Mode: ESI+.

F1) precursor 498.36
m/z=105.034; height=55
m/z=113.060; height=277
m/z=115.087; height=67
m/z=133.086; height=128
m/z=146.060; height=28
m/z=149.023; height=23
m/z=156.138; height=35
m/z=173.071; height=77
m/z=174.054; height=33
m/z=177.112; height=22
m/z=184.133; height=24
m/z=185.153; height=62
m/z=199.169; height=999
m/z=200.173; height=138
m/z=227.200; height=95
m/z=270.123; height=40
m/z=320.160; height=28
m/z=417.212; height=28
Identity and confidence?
Small ions: 115.087 C5H11N2O+, 113.060 C6H9O2+. Elutes at 22.8 min.

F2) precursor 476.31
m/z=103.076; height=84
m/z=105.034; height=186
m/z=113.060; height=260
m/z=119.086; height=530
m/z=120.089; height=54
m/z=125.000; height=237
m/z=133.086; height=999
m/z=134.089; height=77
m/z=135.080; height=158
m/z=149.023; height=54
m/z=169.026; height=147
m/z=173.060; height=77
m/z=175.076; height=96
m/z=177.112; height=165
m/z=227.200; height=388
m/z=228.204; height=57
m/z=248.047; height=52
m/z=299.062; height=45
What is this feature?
Small ions: 119.086 C9H11+, 113.060 C6H9O2+, 103.076 C5H11O2+. Elutes at 22.8 min.

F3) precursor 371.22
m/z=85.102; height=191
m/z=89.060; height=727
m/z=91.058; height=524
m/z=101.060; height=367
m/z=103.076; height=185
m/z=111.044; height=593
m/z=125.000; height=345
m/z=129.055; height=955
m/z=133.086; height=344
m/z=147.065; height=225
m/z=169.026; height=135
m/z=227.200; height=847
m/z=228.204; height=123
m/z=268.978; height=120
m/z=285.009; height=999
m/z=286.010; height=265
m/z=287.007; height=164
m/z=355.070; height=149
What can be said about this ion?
Small ions: 169.026 C6H5N2O4+, 111.044 C6H7O2+, 103.076 C5H11O2+, 101.060 C5H9O2+, 89.060 C4H9O2+, 85.102 C6H13+. Possible markers: 89.060 (polyethylene glycol unit). Elutes at 22.8 min.

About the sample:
Source: Theonella swinhoei
Instrument: Q Exactive
Preparation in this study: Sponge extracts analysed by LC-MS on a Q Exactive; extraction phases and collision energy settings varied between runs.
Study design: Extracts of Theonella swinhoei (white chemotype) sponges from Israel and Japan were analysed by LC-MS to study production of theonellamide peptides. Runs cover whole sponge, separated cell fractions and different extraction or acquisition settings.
Project: Theonella swinhoei (white chemotype)
